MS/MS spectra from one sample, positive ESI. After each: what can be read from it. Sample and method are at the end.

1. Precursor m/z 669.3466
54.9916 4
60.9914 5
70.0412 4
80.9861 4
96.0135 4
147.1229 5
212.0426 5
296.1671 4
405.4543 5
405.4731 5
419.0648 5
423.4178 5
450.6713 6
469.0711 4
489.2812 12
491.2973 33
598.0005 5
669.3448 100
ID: Tentative composition C32H54NaO13+. Retention time: 732 s.

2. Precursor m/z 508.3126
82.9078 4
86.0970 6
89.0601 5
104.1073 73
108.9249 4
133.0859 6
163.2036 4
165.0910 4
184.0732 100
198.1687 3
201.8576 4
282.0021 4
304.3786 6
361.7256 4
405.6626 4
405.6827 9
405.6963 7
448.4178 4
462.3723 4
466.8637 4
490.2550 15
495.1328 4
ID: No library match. Formula: undetermined. Low-mass fragments fit 104.1073 C5H14NO+, 86.0970 C5H12N+. Possible markers: 104.1073 (choline). Retention time: 733 s.

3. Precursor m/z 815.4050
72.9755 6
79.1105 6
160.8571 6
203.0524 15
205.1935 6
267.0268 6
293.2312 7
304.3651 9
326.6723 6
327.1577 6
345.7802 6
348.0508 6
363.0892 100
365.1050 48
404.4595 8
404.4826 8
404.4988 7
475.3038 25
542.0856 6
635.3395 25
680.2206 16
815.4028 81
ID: [M+Na]+ of C38H64O17; a weak lead is Lyciumoside II, C=CC(C)(CCC=C(C)CCC=C(C)CCC=C(C)COC1OC(CO)C(O)C(O)C1OC1OC(CO)C(O)C(O)C1O)OC1OC(CO)C(O)C(O)C1O or something close to it. Class: Prenol lipids. Retention time: 733 s.
Annotated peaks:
  815.4028 C38H64NaO17+ (precursor)
  635.3395 C32H52NaO11+ (loss of C6H12O6)
  365.1050 C12H22NaO11+
  363.0892 C12H20NaO11+
  327.1577 C18H24NaO4+
  293.2312 C15H33O5+
  203.0524 C6H12NaO6+

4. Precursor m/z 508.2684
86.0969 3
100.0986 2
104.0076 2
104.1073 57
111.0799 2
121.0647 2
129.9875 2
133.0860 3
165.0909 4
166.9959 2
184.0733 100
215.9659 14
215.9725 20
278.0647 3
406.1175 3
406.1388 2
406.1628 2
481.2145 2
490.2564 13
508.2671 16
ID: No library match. Formula: undetermined. Precursor loses H2O to 490.2564. Low-mass fragments fit 104.1073 C5H14NO+. Possible markers: 104.1073 (choline). Retention time: 734 s.

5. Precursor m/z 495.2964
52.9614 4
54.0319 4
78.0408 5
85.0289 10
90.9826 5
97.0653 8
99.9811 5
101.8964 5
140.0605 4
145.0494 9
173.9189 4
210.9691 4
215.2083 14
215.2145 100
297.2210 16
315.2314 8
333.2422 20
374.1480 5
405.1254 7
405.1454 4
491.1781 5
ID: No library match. Formula: undetermined. Precursor loses C6H10O5 to 333.2422. Low-mass fragments fit 97.0653 C6H9O+, 85.0289 C4H5O2+. Retention time: 735 s.

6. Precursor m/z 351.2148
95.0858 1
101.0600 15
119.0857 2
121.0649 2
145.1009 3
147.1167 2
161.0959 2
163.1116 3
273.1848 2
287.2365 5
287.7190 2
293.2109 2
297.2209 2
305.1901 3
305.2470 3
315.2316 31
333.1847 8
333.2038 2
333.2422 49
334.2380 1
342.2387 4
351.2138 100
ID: Tentative composition C18H32NaO5+. This spectrum alone may not be enough to confirm it. Retention time: 736 s.

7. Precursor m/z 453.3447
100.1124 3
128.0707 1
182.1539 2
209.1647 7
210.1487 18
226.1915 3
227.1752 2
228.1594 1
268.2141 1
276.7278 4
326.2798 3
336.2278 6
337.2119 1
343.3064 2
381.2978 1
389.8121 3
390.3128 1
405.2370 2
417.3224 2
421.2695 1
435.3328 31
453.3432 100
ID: [M+H]+ of C24H44N4O4; best candidate, uncertain: O=C1CCCCC(=O)NCCCCCCNC(=O)CCCCC(=O)NCCCCCCN1. Class: Lactams. Retention time: 742 s.
Annotated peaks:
  453.3432 C24H45N4O4+ (precursor)
  435.3328 C24H43N4O3+ (loss of H2O)
  417.3224 C24H41N4O2+ (loss of 2 H2O)
  390.3128 C23H40N3O2+ (loss of CH5NO2)
  343.3064 C18H39N4O2+ (loss of C6H6O2)
  337.2119 C18H29N2O4+ (loss of C6H16N2)
  336.2278 C18H30N3O3+ (loss of C6H15NO)
  326.2798 C18H36N3O2+ (loss of C6H9NO2)
  228.1594 C12H22NO3+
  227.1752 C12H23N2O2+
  226.1915 C12H24N3O+
  210.1487 C12H20NO2+
  209.1647 C12H21N2O+
  182.1539 C11H20NO+
  128.0707 C6H10NO2+
  100.1124 C6H14N+
Structure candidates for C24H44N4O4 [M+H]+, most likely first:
  0.64 O=C1CCCCC(=O)NCCCCCCNC(=O)CCCCC(=O)NCCCCCCN1
  0.36 none of these

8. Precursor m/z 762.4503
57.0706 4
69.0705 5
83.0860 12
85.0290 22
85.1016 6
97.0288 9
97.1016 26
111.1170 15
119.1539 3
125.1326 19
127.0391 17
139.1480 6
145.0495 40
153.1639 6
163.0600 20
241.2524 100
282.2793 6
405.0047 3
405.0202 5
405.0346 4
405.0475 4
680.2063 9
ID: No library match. Formula: undetermined. Low-mass fragments fit 153.1639 C11H21+, 139.1480 C10H19+, 127.0391 C6H7O3+, 125.1326 C9H17+, 111.1170 C8H15+, 97.1016 C7H13+, 97.0288 C5H5O2+, 85.1016 C6H13+, 85.0290 C4H5O2+, 83.0860 C6H11+, 69.0705 C5H9+. Retention time: 742 s.

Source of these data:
Species: Euploea core
MS platform: Q Exactive
Study design: Untargeted metabolomics of a gut segment (midgut, MG1) from the butterfly Euploea core.
Project: Euploeacore ECMG1gutsegment untargeted mzxml
Accession: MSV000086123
